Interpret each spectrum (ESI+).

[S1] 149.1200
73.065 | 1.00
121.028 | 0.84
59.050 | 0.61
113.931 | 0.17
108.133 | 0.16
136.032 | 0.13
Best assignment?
Unassigned. tR 726 s.

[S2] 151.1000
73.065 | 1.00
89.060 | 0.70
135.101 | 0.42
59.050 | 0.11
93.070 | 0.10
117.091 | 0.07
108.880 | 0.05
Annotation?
By mass alone: 93.070 C7H9+. tR 726 s.

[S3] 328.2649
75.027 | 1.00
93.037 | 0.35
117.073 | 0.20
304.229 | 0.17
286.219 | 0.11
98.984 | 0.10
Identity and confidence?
Tentative formulas, best first: C19H38NOS+, score 0.15. Neutral losses: C3H6 to 286.219. tR 726 s.

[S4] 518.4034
227.127 | 1.00 [C12H19O4+]
245.138 | 0.51 [C12H21O5+]
313.271 | 0.49 [C19H37O3+]
171.101 | 0.47 [C9H15O3+]
125.096 | 0.25 [C8H13O+]
97.101 | 0.24 [C7H13+]
189.113 | 0.21 [C9H17O4+]
483.367 | 0.17 [C28H51O6+ (loss of H2O + NH3)]
95.086 | 0.15 [C7H11+]
81.070 | 0.09 [C6H9+]
57.070 | 0.07 [C4H9+]
83.086 | 0.06 [C6H11+]
314.278 | 0.06
451.661 | 0.05
What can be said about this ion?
Best ion formula, uncertain: C28H56NO7+. tR 726 s.

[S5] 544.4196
227.127 | 1.00 [C12H19O4+]
245.138 | 0.44 [C12H21O5+]
339.287 | 0.43 [C21H39O3+]
171.102 | 0.32 [C9H15O3+]
125.096 | 0.26 [C8H13O+]
189.112 | 0.24 [C9H17O4+]
97.101 | 0.13 [C7H13+]
107.086 | 0.10 [C8H11+]
83.086 | 0.09 [C6H11+]
509.382 | 0.09 [C30H53O6+ (loss of H2O + NH3)]
81.070 | 0.08 [C6H9+]
463.495 | 0.06
340.293 | 0.06
304.082 | 0.06
What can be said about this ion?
Best ion formula, uncertain: C30H58NO7+. tR 728 s.

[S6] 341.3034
341.303 | 1.00 [precursor]
95.086 | 0.64 [C7H11+]
57.070 | 0.63 [C4H9+]
81.070 | 0.45 [C6H9+]
71.086 | 0.42 [C5H11+]
109.101 | 0.30 [C8H13+]
85.102 | 0.25 [C6H13+]
83.086 | 0.25 [C6H11+]
97.101 | 0.24 [C7H13+]
67.055 | 0.24 [C5H7+]
69.070 | 0.21 [C5H9+]
123.117 | 0.13 [C9H15+]
285.279 | 0.13 [C18H37O2+ (loss of C3H4O)]
301.141 | 0.10
Which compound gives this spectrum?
Likely the lipid MG 18:0 (C21H42O4, [M+H-H2O]+). Confidence 0.81. tR 733 s.

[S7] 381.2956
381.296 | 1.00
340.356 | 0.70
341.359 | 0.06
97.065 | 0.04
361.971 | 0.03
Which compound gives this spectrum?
The ion is C21H42NaO4+. This ion alone may not settle the call. tR 733 s.

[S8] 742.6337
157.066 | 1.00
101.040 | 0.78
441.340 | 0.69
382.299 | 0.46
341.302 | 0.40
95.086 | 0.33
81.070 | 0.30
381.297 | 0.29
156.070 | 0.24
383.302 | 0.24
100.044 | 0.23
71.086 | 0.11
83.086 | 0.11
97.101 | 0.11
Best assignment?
By mass alone: 97.101 C7H13+, 95.086 C7H11+, 83.086 C6H11+, 81.070 C6H9+, 71.086 C5H11+. tR 734 s.

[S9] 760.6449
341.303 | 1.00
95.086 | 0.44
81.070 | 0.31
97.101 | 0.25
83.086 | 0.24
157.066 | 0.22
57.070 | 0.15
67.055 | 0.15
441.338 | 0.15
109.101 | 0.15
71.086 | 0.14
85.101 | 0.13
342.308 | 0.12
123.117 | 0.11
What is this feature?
By mass alone: 123.117 C9H15+, 109.101 C8H13+, 97.101 C7H13+, 95.086 C7H11+, 85.101 C6H13+, 83.086 C6H11+, 81.070 C6H9+, 71.086 C5H11+, 67.055 C5H7+, 57.070 C4H9+. tR 734 s.

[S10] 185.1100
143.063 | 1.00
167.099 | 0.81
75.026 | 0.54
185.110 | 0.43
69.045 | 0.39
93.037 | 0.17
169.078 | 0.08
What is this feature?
Neutral losses: H2O to 167.099, C3H6 to 143.063. By mass alone: 69.045 C3H5N2+. tR 735 s.

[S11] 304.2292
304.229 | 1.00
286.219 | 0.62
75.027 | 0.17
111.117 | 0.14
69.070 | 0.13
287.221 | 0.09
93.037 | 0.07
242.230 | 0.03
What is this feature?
Tentative formulas, best first: C16H34NO2S+, score 0.57. Top candidate: [M+H]+ of C16H33NO2S. Under C16H34NO2S+: fragment formulas: 286.219 C16H32NOS+, 111.117 C8H15+, 93.037 C3H9OS+, 75.027 C3H7S+, 69.070 C5H9+. Neutral losses: H2O to 286.219. tR 735 s.

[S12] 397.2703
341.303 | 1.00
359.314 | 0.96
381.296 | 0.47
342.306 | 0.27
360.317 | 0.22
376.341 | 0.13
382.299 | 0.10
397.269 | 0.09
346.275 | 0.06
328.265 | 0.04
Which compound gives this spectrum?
Tentatively the lipid MG 18:0 (C21H42O4, [M+K]+). Much of the strong signal is not assigned to this ion. tR 736 s.

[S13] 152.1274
73.065 | 1.00 [C4H9O+ from *CCOCC]
89.060 | 0.47 [C4H9O2+ (loss of C2H9NO)]
135.101 | 0.31 [C6H15O3+ (loss of NH3)]
59.050 | 0.18 [C3H7O+ (loss of C3H11NO2)]
149.023 | 0.09
117.091 | 0.08 [C6H13O2+ (loss of H2O + NH3)]
88.004 | 0.04
Which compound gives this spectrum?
Likely 2-(2-Ethoxyethoxy)ethanol, CCOCCOCCO (C6H14O3, [M+NH4]+). Class: Organooxygen compounds. Confidence 0.81. tR 741 s.
Possible structures for C6H14O3 [M+NH4]+ (probability): 2-(2-Ethoxyethoxy)ethanol, CCOCCOCCO (81%) | something else (19%)

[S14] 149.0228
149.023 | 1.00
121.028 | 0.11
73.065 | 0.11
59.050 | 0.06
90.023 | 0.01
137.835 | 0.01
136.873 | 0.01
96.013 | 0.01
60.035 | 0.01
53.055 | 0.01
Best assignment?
The ion is C8H5O3+. May be an in-source fragment. tR 741 s.

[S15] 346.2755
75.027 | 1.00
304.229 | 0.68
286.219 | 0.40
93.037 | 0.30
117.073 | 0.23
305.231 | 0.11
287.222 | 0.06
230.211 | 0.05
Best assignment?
Tentative formulas, best first: C19H40NO2S+, score 0.13. Neutral losses: C3H6 to 304.229. tR 744 s.

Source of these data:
The study covers: Bacteria, Fungi
MS platform: Q Exactive Plus
Run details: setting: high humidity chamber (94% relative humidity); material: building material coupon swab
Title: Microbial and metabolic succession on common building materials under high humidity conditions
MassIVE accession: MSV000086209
